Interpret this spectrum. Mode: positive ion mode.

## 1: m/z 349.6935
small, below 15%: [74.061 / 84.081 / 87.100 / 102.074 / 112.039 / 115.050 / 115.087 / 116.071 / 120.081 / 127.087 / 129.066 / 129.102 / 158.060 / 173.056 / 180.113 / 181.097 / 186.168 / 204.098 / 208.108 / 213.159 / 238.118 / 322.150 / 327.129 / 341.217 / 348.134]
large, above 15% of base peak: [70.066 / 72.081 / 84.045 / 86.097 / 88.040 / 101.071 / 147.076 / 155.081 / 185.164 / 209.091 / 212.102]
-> Fragments with one fitting formula: 147.076 C5H11N2O3+, 129.066 C5H9N2O2+, 120.081 C8H10N+, 116.071 C5H10NO2+, 115.087 C5H11N2O+, 115.050 C4H7N2O2+, 112.039 C5H6NO2+, 101.071 C4H9N2O+, 88.040 C3H6NO2+, 86.097 C5H12N+, 84.081 C5H10N+, 84.045 C4H6NO+, 74.061 C3H8NO+, 72.081 C4H10N+, 70.066 C4H8N+. Often a marker: 86.097 (leucine or isoleucine immonium), 84.045 (glutamate or glutamine fragment), 70.066 (proline immonium); isomers are possible. Retention 489 s.

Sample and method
Species: Nostoc punctiforme
MS platform: Q Exactive
Preparation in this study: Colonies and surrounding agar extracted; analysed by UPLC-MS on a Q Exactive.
Study design: Nostoc punctiforme wild type and a pks2 knockout mutant were grown on nitrogen-replete (BG11) and nitrogen-free (BG110) agar. Colonies and surrounding agar were extracted to compare metabolite profiles between mutant and wild type.
This injection: extract: colony and surrounding agar; strain: ATCC 29133 (PCC 73102); genotype: wild type; medium: BG110 agar (no nitrogen)
Study: Nostoc punctiforme ATCC 29133
MassIVE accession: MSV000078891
